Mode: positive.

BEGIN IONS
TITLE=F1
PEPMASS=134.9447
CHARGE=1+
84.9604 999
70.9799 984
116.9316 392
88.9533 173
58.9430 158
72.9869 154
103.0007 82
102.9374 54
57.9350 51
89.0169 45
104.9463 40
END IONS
Reads as inorganic or metal-containing ion. (p = 0.80). RT 1119 s.

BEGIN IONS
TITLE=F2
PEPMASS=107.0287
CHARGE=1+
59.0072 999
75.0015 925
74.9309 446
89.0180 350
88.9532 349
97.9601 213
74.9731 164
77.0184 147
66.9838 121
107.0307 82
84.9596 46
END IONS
Losses from the precursor: H2O to 89.0180, CH2O to 77.0184, CH4O to 75.0015. RT 1122 s.

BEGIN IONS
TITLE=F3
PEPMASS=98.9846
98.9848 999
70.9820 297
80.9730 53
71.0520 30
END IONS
Reads as inorganic or metal-containing ion. (p = 0.80). RT 1123 s.

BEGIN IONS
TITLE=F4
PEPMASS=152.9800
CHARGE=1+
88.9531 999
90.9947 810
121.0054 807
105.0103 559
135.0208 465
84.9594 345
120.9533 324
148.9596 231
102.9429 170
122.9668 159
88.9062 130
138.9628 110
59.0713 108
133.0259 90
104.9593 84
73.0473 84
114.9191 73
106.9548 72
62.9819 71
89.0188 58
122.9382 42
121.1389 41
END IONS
Reads as inorganic or metal-containing ion. This scan alone may not settle the call. (p = 0.74). RT 1125 s.

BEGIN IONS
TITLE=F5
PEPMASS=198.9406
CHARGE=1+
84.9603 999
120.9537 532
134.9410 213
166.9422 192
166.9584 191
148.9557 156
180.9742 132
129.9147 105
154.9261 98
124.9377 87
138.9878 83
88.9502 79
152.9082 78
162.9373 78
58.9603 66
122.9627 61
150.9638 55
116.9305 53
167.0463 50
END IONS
Reads as inorganic or metal-containing ion. (p = 0.80). RT 1127 s.

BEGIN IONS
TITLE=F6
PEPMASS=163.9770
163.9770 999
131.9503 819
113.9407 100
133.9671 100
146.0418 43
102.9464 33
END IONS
Reads as inorganic or metal-containing ion. (p = 0.80). RT 1129 s.

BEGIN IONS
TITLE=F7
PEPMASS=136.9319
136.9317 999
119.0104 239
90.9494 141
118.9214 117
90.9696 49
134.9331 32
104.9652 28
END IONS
Reads as inorganic or metal-containing ion. This scan alone may not settle the call. (p = 0.78). RT 1131 s.

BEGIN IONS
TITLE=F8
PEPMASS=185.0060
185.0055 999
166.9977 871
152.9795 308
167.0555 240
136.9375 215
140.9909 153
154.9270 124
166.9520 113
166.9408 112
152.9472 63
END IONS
Ion formula probably C5H6NaO6+. This ion alone may not settle the call. RT 1131 s.

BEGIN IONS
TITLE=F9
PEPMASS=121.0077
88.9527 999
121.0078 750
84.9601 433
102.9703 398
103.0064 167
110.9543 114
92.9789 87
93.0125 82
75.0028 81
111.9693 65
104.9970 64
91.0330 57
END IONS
Reads as inorganic or metal-containing ion. (p = 0.80). RT 1132 s.

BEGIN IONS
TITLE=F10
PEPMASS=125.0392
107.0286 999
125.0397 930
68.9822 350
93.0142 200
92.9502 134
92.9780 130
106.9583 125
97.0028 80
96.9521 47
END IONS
Likely aluminium adduct ion: AlC2H10O4+. (p = 0.79). RT 1133 s.

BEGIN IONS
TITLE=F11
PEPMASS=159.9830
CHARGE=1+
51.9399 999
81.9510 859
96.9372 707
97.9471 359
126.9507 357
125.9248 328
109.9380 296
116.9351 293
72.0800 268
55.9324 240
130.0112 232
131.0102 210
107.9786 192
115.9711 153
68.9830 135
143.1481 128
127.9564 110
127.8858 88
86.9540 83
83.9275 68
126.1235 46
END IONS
Ion formula probably C2H7ClNO3S+. This scan alone may not settle the call. Much of the strong signal is not assigned to this ion. RT 1134 s.

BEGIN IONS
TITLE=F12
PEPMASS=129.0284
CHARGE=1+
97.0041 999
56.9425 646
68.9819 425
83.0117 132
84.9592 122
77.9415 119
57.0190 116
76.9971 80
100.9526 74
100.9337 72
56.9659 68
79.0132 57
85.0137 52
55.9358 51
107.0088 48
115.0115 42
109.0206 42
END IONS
Reads as inorganic or metal-containing ion. This scan alone may not settle the call. (p = 0.76). RT 1135 s.

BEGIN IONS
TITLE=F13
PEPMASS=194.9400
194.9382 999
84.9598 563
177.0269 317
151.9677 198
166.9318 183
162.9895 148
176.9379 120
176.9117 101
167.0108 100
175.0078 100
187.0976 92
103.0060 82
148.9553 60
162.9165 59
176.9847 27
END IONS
Reads as inorganic or metal-containing ion. This scan alone may not settle the call. (p = 0.77). RT 1136 s.

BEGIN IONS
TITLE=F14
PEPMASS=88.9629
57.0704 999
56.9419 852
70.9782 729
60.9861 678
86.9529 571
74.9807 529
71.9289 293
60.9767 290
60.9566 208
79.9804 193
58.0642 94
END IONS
Reads as inorganic or metal-containing ion. This scan alone may not settle the call. (p = 0.69). RT 1137 s.

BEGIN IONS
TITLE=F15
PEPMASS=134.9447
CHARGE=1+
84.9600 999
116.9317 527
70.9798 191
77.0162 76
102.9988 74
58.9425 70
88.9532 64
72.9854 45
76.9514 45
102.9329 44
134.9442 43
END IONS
Reads as inorganic or metal-containing ion. (p = 0.80). RT 1140 s.

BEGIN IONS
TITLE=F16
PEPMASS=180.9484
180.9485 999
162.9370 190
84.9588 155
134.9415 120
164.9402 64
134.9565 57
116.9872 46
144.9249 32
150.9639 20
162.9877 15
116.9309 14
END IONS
Reads as inorganic or metal-containing ion. (p = 0.80). RT 1141 s.

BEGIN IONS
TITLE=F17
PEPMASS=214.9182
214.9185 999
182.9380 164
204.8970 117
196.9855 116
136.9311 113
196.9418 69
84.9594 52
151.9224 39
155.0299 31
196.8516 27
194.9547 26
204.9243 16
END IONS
Reads as inorganic or metal-containing ion. This scan alone may not settle the call. (p = 0.75). RT 1141 s.

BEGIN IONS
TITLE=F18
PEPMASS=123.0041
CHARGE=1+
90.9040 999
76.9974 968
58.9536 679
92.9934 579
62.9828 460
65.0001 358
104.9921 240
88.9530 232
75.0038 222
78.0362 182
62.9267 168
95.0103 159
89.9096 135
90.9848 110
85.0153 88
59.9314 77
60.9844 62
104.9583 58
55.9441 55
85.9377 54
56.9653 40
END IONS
Reads as inorganic or metal-containing ion. This scan alone may not settle the call. (p = 0.73). RT 1142 s.

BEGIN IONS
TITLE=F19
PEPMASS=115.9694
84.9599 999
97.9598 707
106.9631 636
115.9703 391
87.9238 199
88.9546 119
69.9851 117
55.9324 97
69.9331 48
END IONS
Reads as inorganic or metal-containing ion. (p = 0.80). RT 1144 s.

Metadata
Organism or sample type: Mus musculus
Instrument: 6545 Q-TOF LC/MS
Health: ARDS (acute respiratory distress syndrome)
Treatment: sham
Latitude and longitude as deposited: 40.00 N, 83.02 W
Material: bronchoalveolar lavage fluid
Extract: chloroform-methanol-water (1:3:1)
Title: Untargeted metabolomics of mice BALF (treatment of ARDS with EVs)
